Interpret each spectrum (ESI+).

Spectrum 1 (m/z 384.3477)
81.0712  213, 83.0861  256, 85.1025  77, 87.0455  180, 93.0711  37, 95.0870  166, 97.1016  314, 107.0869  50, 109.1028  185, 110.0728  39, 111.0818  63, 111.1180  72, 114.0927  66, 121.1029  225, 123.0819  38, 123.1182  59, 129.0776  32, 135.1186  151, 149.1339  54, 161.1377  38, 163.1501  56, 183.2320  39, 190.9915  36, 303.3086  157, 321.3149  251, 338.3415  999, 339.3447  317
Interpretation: Likely formula C23H45NO3 ([M+H]+, ion C23H46NO3+). This scan alone may not settle the call. (p = 0.74). Eluted at 6.6 min.
Peak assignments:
  338.3415: C22H44NO+
  321.3149: C22H41O+
  111.1180: C8H15+
  97.1016: C7H13+
  83.0861: C6H11+

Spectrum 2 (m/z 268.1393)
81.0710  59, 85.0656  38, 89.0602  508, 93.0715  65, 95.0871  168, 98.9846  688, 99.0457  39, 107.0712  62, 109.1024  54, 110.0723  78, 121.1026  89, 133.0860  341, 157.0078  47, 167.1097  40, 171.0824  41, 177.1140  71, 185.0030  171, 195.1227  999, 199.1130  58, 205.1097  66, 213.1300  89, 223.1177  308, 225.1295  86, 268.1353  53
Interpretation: Ion formula probably C10H22NO7+. The call may need more than this one scan. (p = 0.68). Eluted at 6.6 min.
Peak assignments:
  223.1177: C9H19O6+
  195.1227: C8H19O5+
  133.0860: C6H13O3+
  107.0712: C4H11O3+
  89.0602: C4H9O2+
  81.0710: C6H9+

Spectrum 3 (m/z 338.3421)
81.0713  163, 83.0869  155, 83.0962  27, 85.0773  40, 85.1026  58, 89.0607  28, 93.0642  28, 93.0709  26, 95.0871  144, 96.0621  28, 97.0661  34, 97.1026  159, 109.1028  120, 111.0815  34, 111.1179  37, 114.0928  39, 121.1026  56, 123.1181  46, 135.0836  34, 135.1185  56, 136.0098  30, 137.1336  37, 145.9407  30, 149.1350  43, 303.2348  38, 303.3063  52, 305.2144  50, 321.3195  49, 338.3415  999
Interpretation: The ion is C22H44NO+. This scan alone may not settle the call. Eluted at 6.6 min.

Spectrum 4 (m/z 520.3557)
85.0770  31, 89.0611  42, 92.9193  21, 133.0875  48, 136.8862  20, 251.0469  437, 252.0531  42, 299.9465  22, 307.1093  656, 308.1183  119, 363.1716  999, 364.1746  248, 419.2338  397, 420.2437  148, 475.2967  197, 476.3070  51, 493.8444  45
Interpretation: [M+NH4]+ of C30H47O4P; best candidate, uncertain: bis(2,4-ditert-butylphenyl) ethyl phosphate, CCOP(=O)(Oc1ccc(C(C)(C)C)cc1C(C)(C)C)Oc1ccc(C(C)(C)C)cc1C(C)(C)C. (p = 0.67). Eluted at 6.6 min.
Peak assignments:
  475.2967: C28H44O4P+
  420.2437: C24H37O4P+•
  363.1716: C20H28O4P+
  308.1183: C16H21O4P+•
  307.1093: C16H20O4P+
  251.0469: C12H12O4P+
Chance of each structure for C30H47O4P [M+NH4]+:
  bis(2,4-ditert-butylphenyl) ethyl phosphate, CCOP(=O)(Oc1ccc(C(C)(C)C)cc1C(C)(C)C)Oc1ccc(C(C)(C)C)cc1C(C)(C)C: 0.67
  something else: 0.33

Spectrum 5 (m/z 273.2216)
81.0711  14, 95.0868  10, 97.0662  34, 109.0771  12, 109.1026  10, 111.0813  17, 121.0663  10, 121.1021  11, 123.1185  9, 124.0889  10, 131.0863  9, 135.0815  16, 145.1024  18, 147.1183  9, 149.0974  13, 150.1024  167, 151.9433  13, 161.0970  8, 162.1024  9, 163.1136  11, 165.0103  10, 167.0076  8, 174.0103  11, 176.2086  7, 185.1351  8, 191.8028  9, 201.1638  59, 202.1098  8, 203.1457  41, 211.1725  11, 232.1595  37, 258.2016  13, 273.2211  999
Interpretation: Likely formula C19H28O ([M+H]+, ion C19H29O+). Eluted at 6.6 min.

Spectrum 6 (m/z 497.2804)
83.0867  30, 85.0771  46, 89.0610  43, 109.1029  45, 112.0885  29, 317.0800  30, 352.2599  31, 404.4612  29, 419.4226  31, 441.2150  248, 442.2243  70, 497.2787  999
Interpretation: Ion formula probably C24H41N4O5S+. This scan alone may not settle the call. Eluted at 6.6 min.

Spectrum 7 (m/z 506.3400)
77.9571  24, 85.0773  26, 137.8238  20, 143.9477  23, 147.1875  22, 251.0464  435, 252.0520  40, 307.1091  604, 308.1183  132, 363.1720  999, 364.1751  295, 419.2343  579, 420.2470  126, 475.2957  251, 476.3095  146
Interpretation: Tentative formulas, best first: C29H49NO4P+ (57% of fragment height). Eluted at 6.6 min.

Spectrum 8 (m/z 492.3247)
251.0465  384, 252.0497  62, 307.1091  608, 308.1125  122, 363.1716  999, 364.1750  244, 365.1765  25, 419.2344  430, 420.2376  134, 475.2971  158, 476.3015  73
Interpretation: [M+NH4]+ of C28H43O4P; best candidate, uncertain: bis(2,4-ditert-butylphenyl) hydrogen phosphate, CC(C)(C)c1ccc(OP(=O)(O)Oc2ccc(C(C)(C)C)cc2C(C)(C)C)c(C(C)(C)C)c1. (p = 0.64). Eluted at 6.6 min.
Peak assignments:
  475.2971: C28H44O4P+
  419.2344: C24H36O4P+
  363.1716: C20H28O4P+
  307.1091: C16H20O4P+
  251.0465: C12H12O4P+
Chance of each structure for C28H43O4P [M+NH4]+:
  bis(2,4-ditert-butylphenyl) hydrogen phosphate, CC(C)(C)c1ccc(OP(=O)(O)Oc2ccc(C(C)(C)C)cc2C(C)(C)C)c(C(C)(C)C)c1: 0.64
  bis(2,6-ditert-butylphenyl) hydrogen phosphate, CC(C)(C)c1cccc(C(C)(C)C)c1OP(=O)(O)Oc1c(C(C)(C)C)cccc1C(C)(C)C: 0.04
  bis(3,5-ditert-butylphenyl) hydrogen phosphate, CC(C)(C)c1cc(OP(=O)(O)Oc2cc(C(C)(C)C)cc(C(C)(C)C)c2)cc(C(C)(C)C)c1: 0.03
  something else: 0.29

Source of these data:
Listed for the study as a whole: Homo sapiens, environmental samples
Instrument: Orbitrap (Q-Exactive)
Preparation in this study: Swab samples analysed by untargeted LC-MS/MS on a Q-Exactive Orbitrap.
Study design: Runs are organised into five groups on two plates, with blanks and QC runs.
Material: swab
